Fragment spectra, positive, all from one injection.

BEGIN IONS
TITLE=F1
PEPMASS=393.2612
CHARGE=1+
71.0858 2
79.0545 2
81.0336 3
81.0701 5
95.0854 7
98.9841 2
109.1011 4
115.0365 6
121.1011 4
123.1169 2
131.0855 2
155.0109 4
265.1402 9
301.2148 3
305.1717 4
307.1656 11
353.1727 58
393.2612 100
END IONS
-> Ion formula probably C21H38NaO5+. This spectrum alone may not be enough to confirm it. RT 397 s.

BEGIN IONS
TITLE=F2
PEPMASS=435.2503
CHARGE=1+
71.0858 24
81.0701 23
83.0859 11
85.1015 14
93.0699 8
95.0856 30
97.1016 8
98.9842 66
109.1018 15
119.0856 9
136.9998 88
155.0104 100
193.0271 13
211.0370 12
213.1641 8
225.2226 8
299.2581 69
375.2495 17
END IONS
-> Tentatively the lipid LPG 15:0 (C21H43O9P, [M+H-2H2O]+). RT 399 s.
Peak formulas, by exact mass: m/z 71.0858 C5H11+ | m/z 81.0701 C6H9+ | m/z 83.0859 C6H11+ | m/z 85.1015 C6H13+ | m/z 93.0699 C7H9+ | m/z 95.0856 C7H11+ | m/z 97.1016 C7H13+ | m/z 98.9842 H4O4P+ | m/z 109.1018 C8H13+ | m/z 119.0856 C9H11+ | m/z 136.9998 C3H6O4P+ | m/z 155.0104 C3H8O5P+ | m/z 193.0271 C6H10O5P+ | m/z 211.0370 C6H12O6P+ | m/z 213.1641 C16H21+ | m/z 299.2581 C18H35O3+

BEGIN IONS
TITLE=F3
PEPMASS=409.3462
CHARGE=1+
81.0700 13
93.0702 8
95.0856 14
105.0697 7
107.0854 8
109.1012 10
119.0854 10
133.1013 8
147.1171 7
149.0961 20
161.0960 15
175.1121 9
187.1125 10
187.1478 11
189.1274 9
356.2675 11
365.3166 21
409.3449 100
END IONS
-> Ion formula probably C29H45O+. This ion alone may not settle the call. RT 400 s.
Peak formulas, by exact mass: m/z 81.0700 C6H9+ | m/z 93.0702 C7H9+ | m/z 95.0856 C7H11+ | m/z 105.0697 C8H9+ | m/z 107.0854 C8H11+ | m/z 109.1012 C8H13+ | m/z 119.0854 C9H11+ | m/z 133.1013 C10H13+ | m/z 147.1171 C11H15+ | m/z 149.0961 C10H13O+ | m/z 161.0960 C11H13O+ | m/z 175.1121 C12H15O+ | m/z 187.1125 C13H15O+ | m/z 187.1478 C14H19+ | m/z 189.1274 C13H17O+ | m/z 409.3449 C29H45O+ (precursor)

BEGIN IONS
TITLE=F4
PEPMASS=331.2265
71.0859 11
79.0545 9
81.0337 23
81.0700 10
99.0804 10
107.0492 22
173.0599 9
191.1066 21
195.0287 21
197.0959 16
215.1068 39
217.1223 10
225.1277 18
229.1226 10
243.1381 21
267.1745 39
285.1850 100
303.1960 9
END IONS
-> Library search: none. Tentative formulas, best first: C21H31O3+, score 0.49. Neutral losses: C2H6O to 285.1850. By mass alone: 107.0492 C7H7O+, 99.0804 C6H11O+, 81.0700 C6H9+, 81.0337 C5H5O+, 79.0545 C6H7+, 71.0859 C5H11+. RT 402 s.

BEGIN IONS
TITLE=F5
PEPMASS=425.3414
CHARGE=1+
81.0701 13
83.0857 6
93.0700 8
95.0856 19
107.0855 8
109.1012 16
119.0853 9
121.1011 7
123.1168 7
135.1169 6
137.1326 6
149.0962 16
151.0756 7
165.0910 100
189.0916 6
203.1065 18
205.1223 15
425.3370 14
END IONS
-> Tentatively alpha-Tocotrienol, CC(C)=CCCC(C)=CCCC(C)=CCCC1(C)CCc2c(C)c(O)c(C)c(C)c2O1 or a related isomer (C29H44O2, [M+H]+). Class: Prenol lipids. RT 407 s.
Possible structures (probability): alpha-Tocotrienol, CC(C)=CCCC(C)=CCCC(C)=CCCC1(C)CCc2c(C)c(O)c(C)c(C)c2O1 as [M+H]+ 0.30 | C=C(CCC=C(C)CCC=C(C)CCC=C(C)C)CCc1c(C)c(O)c(C)c(C)c1O as [M+H]+ 0.07 | CC(C)=CCCC(C)=CCCC(C)=CCCC(C)(O)CCc1c(C)c(O)c(C)c(C)c1O as [M+H-H2O]+ 0.05 | C=CC(=C(C)CCC=C(C)CCCC(C)C)C1(C)CCc2c(C)c(O)c(C)c(C)c2O1 as [M+H]+ 0.04 | CC(C)=CCCC(C)=CCCC(C)=CCCC(C)(O)CCc1c(C)c(C)c(O)c(O)c1C as [M+H-H2O]+ 0.04 | other 0.50
Peak formulas, by exact mass: m/z 81.0701 C6H9+ | m/z 83.0857 C6H11+ | m/z 93.0700 C7H9+ | m/z 95.0856 C7H11+ | m/z 107.0855 C8H11+ | m/z 109.1012 C8H13+ | m/z 119.0853 C9H11+ | m/z 123.1168 C9H15+ | m/z 137.1326 C10H17+ | m/z 149.0962 C10H13O+ | m/z 151.0756 C9H11O2+ | m/z 165.0910 C10H13O2+ | m/z 189.0916 C12H13O2+ | m/z 203.1065 C13H15O2+ | m/z 205.1223 C13H17O2+ | m/z 425.3370 C29H45O2+ (precursor)

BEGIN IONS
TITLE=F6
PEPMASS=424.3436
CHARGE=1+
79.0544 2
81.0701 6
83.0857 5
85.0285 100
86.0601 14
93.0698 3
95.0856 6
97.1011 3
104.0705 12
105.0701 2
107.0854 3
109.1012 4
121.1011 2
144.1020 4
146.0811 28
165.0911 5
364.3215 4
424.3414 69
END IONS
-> Ion formula probably C25H46NO4+. RT 413 s.
Peak formulas, by exact mass: m/z 81.0701 C6H9+ | m/z 83.0857 C6H11+ | m/z 85.0285 C4H5O2+ | m/z 86.0601 C4H8NO+ | m/z 95.0856 C7H11+ | m/z 104.0705 C4H10NO2+ | m/z 109.1012 C8H13+ | m/z 146.0811 C6H12NO3+ | m/z 165.0911 C10H13O2+ | m/z 424.3414 C25H46NO4+ (precursor)

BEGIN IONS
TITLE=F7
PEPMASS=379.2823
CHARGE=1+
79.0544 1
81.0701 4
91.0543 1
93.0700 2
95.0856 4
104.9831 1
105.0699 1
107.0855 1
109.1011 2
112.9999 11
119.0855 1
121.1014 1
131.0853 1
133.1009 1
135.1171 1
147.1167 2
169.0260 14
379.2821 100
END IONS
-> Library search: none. Tentative formulas, best first: C21H40NaO4+, score 0.12. By mass alone: 147.1167 C11H15+, 133.1009 C10H13+, 131.0853 C10H11+, 119.0855 C9H11+, 109.1011 C8H13+, 107.0855 C8H11+, 105.0699 C8H9+, 95.0856 C7H11+, 93.0700 C7H9+, 91.0543 C7H7+, 81.0701 C6H9+, 79.0544 C6H7+. RT 413 s.

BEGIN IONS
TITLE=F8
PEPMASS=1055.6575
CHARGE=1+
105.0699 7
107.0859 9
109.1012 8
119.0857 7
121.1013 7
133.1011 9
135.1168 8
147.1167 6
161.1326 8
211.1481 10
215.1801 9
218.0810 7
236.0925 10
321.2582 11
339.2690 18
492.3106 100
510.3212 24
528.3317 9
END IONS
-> Ion formula probably C62H91N2O12+. Class: Steroids and steroid derivatives. RT 415 s.
Possible structures for C31H45NO6 [2M+H]+ (probability): CC(CCC(=O)Nc1ccc(O)c(C(=O)O)c1)C1CCC2C3CCC4CC(O)CCC4(C)C3CC(O)C12C (in silico) 0.12 | CC(CCC(=O)Nc1ccc(O)c(C(=O)O)c1)C1CCC2C3C(O)CC4CC(O)CCC4(C)C3CCC12C 0.06 | CC(CCC(=O)c1ccc(O)c(C(=O)O)c1N)C1CCC2C3C(O)CC4CC(O)CCC4(C)C3CCC12C 0.04 | other 0.78
Peak formulas, by exact mass: m/z 105.0699 C8H9+ | m/z 107.0859 C8H11+ | m/z 109.1012 C8H13+ | m/z 119.0857 C9H11+ | m/z 133.1011 C10H13+ | m/z 147.1167 C11H15+ | m/z 161.1326 C12H17+ | m/z 211.1481 C16H19+ | m/z 215.1801 C16H23+ | m/z 218.0810 C12H12NO3+ | m/z 236.0925 C12H14NO4+ | m/z 321.2582 C24H33+ | m/z 339.2690 C24H35O+ | m/z 492.3106 C31H42NO4+ | m/z 510.3212 C31H44NO5+

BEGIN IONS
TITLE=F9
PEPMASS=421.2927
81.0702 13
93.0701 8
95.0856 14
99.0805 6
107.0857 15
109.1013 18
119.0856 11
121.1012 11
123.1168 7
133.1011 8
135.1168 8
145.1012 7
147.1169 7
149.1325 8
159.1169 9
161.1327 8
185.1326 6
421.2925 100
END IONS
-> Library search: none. Tentative formulas, best first: C29H41S+, score 0.16; C23H42NaO5+, score 0.14. By mass alone: 161.1327 C12H17+, 159.1169 C12H15+, 149.1325 C11H17+, 147.1169 C11H15+, 145.1012 C11H13+, 133.1011 C10H13+, 123.1168 C9H15+, 119.0856 C9H11+, 109.1013 C8H13+, 107.0857 C8H11+, 99.0805 C6H11O+, 95.0856 C7H11+, 93.0701 C7H9+, 81.0702 C6H9+. RT 417 s.

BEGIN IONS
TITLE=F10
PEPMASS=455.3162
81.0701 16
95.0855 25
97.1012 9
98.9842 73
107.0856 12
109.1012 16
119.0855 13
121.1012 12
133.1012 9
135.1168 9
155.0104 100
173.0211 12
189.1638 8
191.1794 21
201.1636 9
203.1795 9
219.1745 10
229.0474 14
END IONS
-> Ion formula probably C29H43O4+. Much of the strong signal is not assigned to this ion. RT 422 s.

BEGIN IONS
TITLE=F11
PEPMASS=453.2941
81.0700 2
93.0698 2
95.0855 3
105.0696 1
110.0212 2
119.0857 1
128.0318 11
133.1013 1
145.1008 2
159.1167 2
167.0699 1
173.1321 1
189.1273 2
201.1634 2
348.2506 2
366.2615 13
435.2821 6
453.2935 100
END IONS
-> Ion C22H42N2NaO6+, likely [M+Na]+ of C22H42N2O6; structure open. Class: Carboxylic acids and derivatives. A better scan would help confirm this. RT 423 s.
Possible structures for C22H42N2O6 [M+Na]+ (probability): N-3-hydroxy-13-methyl-hexadecanoyl glycyl-serine, CC(C)CCCCCCCCCCCC(O)CC(=O)NCC(=O)NC(CO)C(=O)O 0.30 | CCCCCCCCCCCCCCC(O)CC(=O)NCC(=O)NC(CO)C(=O)O (in silico) 0.04 | other 0.66
Peak formulas, by exact mass: m/z 81.0700 C6H9+ | m/z 93.0698 C7H9+ | m/z 95.0855 C7H11+ | m/z 105.0696 C8H9+ | m/z 110.0212 C3H5NNaO2+ | m/z 119.0857 C9H11+ | m/z 128.0318 C3H7NNaO3+ | m/z 133.1013 C10H13+ | m/z 145.1008 C11H13+ | m/z 159.1167 C12H15+ | m/z 167.0699 C9H11O3+ | m/z 173.1321 C13H17+ | m/z 189.1273 C13H17O+ | m/z 201.1634 C15H21+ | m/z 348.2506 C19H35NNaO3+ | m/z 366.2615 C19H37NNaO4+ (loss of C3H5NO2) | m/z 435.2821 C22H40N2NaO5+ (loss of H2O) | m/z 453.2935 C22H42N2NaO6+ (precursor)

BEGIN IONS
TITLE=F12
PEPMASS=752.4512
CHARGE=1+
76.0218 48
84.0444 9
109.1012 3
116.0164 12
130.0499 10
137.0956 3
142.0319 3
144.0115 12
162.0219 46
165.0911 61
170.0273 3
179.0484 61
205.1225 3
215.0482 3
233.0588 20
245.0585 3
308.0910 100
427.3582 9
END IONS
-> Ion C39H66N3O9S+, likely [M+H]+ of C39H65N3O9S; structure open. RT 426 s.
Peak formulas, by exact mass: m/z 76.0218 C2H6NS+ | m/z 84.0444 C4H6NO+ | m/z 116.0164 C4H6NOS+ | m/z 130.0499 C5H8NO3+ | m/z 144.0115 C5H6NO2S+ | m/z 162.0219 C5H8NO3S+ | m/z 165.0911 C10H13O2+ | m/z 233.0588 C8H13N2O4S+ | m/z 427.3582 C29H47O2+

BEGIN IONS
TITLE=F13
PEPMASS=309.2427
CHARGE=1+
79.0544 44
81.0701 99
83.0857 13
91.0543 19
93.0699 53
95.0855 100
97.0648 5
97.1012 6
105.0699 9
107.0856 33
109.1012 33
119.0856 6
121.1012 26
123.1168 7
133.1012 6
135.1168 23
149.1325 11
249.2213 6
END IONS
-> Tentatively the lipid MG 16:2 (C19H34O4, [M+H-H2O]+). RT 430 s.
Peak formulas, by exact mass: m/z 79.0544 C6H7+ | m/z 81.0701 C6H9+ | m/z 83.0857 C6H11+ | m/z 91.0543 C7H7+ | m/z 93.0699 C7H9+ | m/z 95.0855 C7H11+ | m/z 97.0648 C6H9O+ | m/z 97.1012 C7H13+ | m/z 105.0699 C8H9+ | m/z 107.0856 C8H11+ | m/z 109.1012 C8H13+ | m/z 119.0856 C9H11+ | m/z 123.1168 C9H15+ | m/z 133.1012 C10H13+ | m/z 149.1325 C11H17+ | m/z 249.2213 C17H29O+ (loss of C2H4O2)

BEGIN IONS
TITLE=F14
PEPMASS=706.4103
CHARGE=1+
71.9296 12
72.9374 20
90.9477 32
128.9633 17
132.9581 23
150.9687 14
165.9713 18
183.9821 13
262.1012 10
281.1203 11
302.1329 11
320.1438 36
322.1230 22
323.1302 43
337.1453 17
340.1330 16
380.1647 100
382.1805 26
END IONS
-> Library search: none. No confident formula. RT 433 s.

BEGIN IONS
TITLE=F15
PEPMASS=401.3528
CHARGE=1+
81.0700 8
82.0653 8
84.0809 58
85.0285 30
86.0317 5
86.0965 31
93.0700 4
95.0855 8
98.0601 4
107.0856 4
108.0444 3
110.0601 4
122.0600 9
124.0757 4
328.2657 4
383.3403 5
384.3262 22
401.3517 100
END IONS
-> Ion formula probably C26H45N2O+. RT 439 s.
Peak formulas, by exact mass: m/z 81.0700 C6H9+ | m/z 82.0653 C5H8N+ | m/z 84.0809 C5H10N+ | m/z 86.0965 C5H12N+ | m/z 93.0700 C7H9+ | m/z 95.0855 C7H11+ | m/z 98.0601 C5H8NO+ | m/z 107.0856 C8H11+ | m/z 108.0444 C6H6NO+ | m/z 110.0601 C6H8NO+ | m/z 122.0600 C7H8NO+ | m/z 124.0757 C7H10NO+ | m/z 384.3262 C26H42NO+ (loss of NH3) | m/z 401.3517 C26H45N2O+ (precursor)

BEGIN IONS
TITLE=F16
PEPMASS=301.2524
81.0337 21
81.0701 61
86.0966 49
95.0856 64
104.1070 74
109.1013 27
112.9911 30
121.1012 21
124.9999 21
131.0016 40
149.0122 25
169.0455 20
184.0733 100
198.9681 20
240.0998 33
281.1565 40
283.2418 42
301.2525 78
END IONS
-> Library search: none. No confident formula. Neutral losses: H2O to 283.2418. By mass alone: 109.1013 C8H13+, 95.0856 C7H11+, 86.0966 C5H12N+, 81.0701 C6H9+, 81.0337 C5H5O+. RT 441 s.

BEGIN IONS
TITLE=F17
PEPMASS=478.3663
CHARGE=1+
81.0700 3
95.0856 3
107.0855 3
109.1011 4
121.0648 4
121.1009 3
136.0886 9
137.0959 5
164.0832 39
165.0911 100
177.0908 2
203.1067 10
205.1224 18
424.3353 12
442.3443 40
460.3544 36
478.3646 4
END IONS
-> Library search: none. Tentative formulas, best first: C25H53NO5P+, score 0.55. The first would be C25H52NO5P as [M+H]+. Assuming C25H53NO5P+: fragments: 460.3544 C25H51NO4P+, 442.3443 C25H49NO3P+, 205.1224 C13H17O2+, 203.1067 C13H15O2+, 165.0911 C10H13O2+, 137.0959 C9H13O+, 121.0648 C8H9O+, 109.1011 C8H13+. Neutral losses: H2O to 460.3544, 2 H2O to 442.3443, 3 H2O to 424.3353. RT 443 s.

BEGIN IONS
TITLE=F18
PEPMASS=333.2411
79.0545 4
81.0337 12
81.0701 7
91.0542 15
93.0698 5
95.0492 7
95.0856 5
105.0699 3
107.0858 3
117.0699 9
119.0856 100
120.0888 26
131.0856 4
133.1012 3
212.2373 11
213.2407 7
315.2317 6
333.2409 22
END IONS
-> Ion formula probably C21H33O3+. RT 444 s.
Peak formulas, by exact mass: m/z 79.0545 C6H7+ | m/z 81.0337 C5H5O+ | m/z 81.0701 C6H9+ | m/z 91.0542 C7H7+ | m/z 93.0698 C7H9+ | m/z 95.0492 C6H7O+ | m/z 95.0856 C7H11+ | m/z 117.0699 C9H9+ | m/z 119.0856 C9H11+ | m/z 315.2317 C21H31O2+ (loss of H2O) | m/z 333.2409 C21H33O3+ (precursor)

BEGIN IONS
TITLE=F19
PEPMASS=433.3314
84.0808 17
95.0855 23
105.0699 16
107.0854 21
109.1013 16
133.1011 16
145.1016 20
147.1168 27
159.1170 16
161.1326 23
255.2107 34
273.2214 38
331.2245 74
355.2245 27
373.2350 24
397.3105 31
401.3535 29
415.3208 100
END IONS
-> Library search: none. No confident formula. Neutral losses: H2O to 415.3208, 2 H2O to 397.3105. By mass alone: 161.1326 C12H17+, 159.1170 C12H15+, 147.1168 C11H15+, 145.1016 C11H13+, 133.1011 C10H13+, 109.1013 C8H13+, 107.0854 C8H11+, 105.0699 C8H9+, 95.0855 C7H11+, 84.0808 C5H10N+. Often a marker: 84.0808 (lysine or pipecolate immonium); isomers are possible. RT 446 s.

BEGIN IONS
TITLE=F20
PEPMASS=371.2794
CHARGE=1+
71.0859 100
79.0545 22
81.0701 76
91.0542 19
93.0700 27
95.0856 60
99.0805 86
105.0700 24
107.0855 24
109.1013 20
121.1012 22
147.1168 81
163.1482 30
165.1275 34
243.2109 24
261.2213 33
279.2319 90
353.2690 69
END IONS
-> Likely the lipid MG 18:2;O (C21H38O5, [M+H]+). RT 447 s.
Peak formulas, by exact mass: m/z 71.0859 C5H11+ | m/z 79.0545 C6H7+ | m/z 81.0701 C6H9+ | m/z 91.0542 C7H7+ | m/z 93.0700 C7H9+ | m/z 95.0856 C7H11+ | m/z 99.0805 C6H11O+ | m/z 105.0700 C8H9+ | m/z 107.0855 C8H11+ | m/z 109.1013 C8H13+ | m/z 147.1168 C11H15+ | m/z 163.1482 C12H19+ | m/z 165.1275 C11H17O+ | m/z 243.2109 C18H27+ | m/z 261.2213 C18H29O+ | m/z 279.2319 C18H31O2+ (loss of C3H8O3) | m/z 353.2690 C21H37O4+ (loss of H2O)

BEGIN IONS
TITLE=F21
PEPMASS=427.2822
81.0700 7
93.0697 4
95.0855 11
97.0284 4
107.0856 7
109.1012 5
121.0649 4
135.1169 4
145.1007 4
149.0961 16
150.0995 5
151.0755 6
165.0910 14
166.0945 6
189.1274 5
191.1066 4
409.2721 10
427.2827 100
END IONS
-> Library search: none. Tentative formulas, best first: C20H44O7P+, score 0.63; C25H40NaO4+, score 0.23. The first would be C20H43O7P as [M+H]+. Assuming C20H44O7P+: fragment formulas: 409.2721 C20H42O6P+, 191.1066 C12H15O2+, 189.1274 C13H17O+, 165.0910 C10H13O2+, 151.0755 C9H11O2+, 149.0961 C10H13O+, 145.1007 C11H13+, 121.0649 C8H9O+, 109.1012 C8H13+, 107.0856 C8H11+, 97.0284 C5H5O2+, 95.0855 C7H11+, 93.0697 C7H9+, 81.0700 C6H9+. Neutral losses: H2O to 409.2721. RT 449 s.

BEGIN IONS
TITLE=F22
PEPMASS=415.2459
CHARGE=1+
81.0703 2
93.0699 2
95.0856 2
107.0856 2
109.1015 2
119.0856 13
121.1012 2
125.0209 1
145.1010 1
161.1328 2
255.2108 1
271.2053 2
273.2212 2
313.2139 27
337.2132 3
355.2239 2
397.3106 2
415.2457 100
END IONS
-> Ion C23H36NaO5+, likely [M+Na]+ of C23H36O5; structure open. RT 456 s.
Peak formulas, by exact mass: m/z 81.0703 C6H9+ | m/z 93.0699 C7H9+ | m/z 95.0856 C7H11+ | m/z 107.0856 C8H11+ | m/z 109.1015 C8H13+ | m/z 119.0856 C9H11+ | m/z 125.0209 C4H6NaO3+ | m/z 145.1010 C11H13+ | m/z 161.1328 C12H17+ | m/z 255.2108 C19H27+ | m/z 271.2053 C19H27O+ | m/z 273.2212 C19H29O+ | m/z 313.2139 C19H30NaO2+ | m/z 337.2132 C21H30NaO2+ (loss of C2H6O3) | m/z 355.2239 C21H32NaO3+ (loss of C2H4O2) | m/z 415.2457 C23H36NaO5+ (precursor)

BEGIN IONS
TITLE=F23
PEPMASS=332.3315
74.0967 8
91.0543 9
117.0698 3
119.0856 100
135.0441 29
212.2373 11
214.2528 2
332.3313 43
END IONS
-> Tentatively dodecyl-[(4-ethylphenyl)methyl]-dimethylazanium, CCCCCCCCCCCC[N+](C)(C)Cc1ccc(CC)cc1 or a related isomer (C23H42N, [M]+). Class: Benzene and substituted derivatives. RT 458 s.
Possible structures for C23H42N [M]+ (probability): dodecyl-[(4-ethylphenyl)methyl]-dimethylazanium, CCCCCCCCCCCC[N+](C)(C)Cc1ccc(CC)cc1 0.40 | other 0.60
Peak formulas, by exact mass: m/z 74.0967 C4H12N+ | m/z 91.0543 C7H7+ | m/z 119.0856 C9H11+ | m/z 212.2373 C14H30N+ | m/z 332.3313 C23H42N+ (precursor)

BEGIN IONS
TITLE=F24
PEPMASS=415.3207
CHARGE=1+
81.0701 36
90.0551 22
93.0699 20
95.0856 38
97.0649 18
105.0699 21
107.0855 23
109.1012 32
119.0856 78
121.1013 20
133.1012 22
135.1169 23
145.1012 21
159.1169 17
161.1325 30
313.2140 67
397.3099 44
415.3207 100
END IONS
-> The ion is C27H43O3+. Class: Steroids and steroid derivatives. A better scan would help confirm this. RT 465 s.
Possible structures (probability): CC(CCCC(C)C1CCC2C3=CC=C4CC(O)CCC4(C)C3CCC21C)C(=O)O as [M+H]+ 0.06 | trihydroxycholestanoic acid, CC(CCCC(C)C1CCC2C3C(O)CC4CC(O)CCC4(C)C3CC(O)C12C)C(=O)O as [M+H-2H2O]+ 0.04 | other 0.90
Peak formulas, by exact mass: m/z 81.0701 C6H9+ | m/z 93.0699 C7H9+ | m/z 95.0856 C7H11+ | m/z 97.0649 C6H9O+ | m/z 105.0699 C8H9+ | m/z 107.0855 C8H11+ | m/z 109.1012 C8H13+ | m/z 119.0856 C9H11+ | m/z 133.1012 C10H13+ | m/z 145.1012 C11H13+ | m/z 159.1169 C12H15+ | m/z 161.1325 C12H17+ | m/z 397.3099 C27H41O2+ (loss of H2O) | m/z 415.3207 C27H43O3+ (precursor)

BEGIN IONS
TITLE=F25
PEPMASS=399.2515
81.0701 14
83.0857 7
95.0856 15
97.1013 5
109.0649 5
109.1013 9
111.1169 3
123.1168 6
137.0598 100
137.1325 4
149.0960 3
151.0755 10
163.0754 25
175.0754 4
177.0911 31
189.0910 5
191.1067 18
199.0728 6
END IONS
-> Likely Tri(butoxyethyl)phosphate, CCCCOCCOP(=O)(OCCOCCCC)OCCOCCCC (C18H39O7P, [M+H]+). A better scan would help confirm this. RT 469 s.
Possible structures for C18H39O7P [M+H]+ (probability): Tri(butoxyethyl)phosphate, CCCCOCCOP(=O)(OCCOCCCC)OCCOCCCC 0.70 | other 0.30
Peak formulas, by exact mass: m/z 81.0701 C6H9+ | m/z 83.0857 C6H11+ | m/z 95.0856 C7H11+ | m/z 97.1013 C7H13+ | m/z 109.0649 C7H9O+ | m/z 109.1013 C8H13+ | m/z 123.1168 C9H15+ | m/z 137.0598 C8H9O2+ | m/z 151.0755 C9H11O2+ | m/z 163.0754 C10H11O2+ | m/z 175.0754 C11H11O2+ | m/z 177.0911 C11H13O2+ | m/z 189.0910 C12H13O2+ | m/z 191.1067 C12H15O2+ | m/z 199.0728 C6H16O5P+

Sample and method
Organisms in the study include: Homo sapiens, Solanum lycopersicum
Acquired on: Q Exactive
Study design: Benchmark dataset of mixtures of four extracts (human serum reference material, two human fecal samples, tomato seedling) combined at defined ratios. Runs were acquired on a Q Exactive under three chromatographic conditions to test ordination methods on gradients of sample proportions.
Method: C18-polar chromatography, positive mode, Q Exactive
Material: mixture of extracts
Group: mixture percent fecal 1_fecal 2_tomato_serum: 50_50_0_0
Extract: 70/30 methanol/water, SPE
Data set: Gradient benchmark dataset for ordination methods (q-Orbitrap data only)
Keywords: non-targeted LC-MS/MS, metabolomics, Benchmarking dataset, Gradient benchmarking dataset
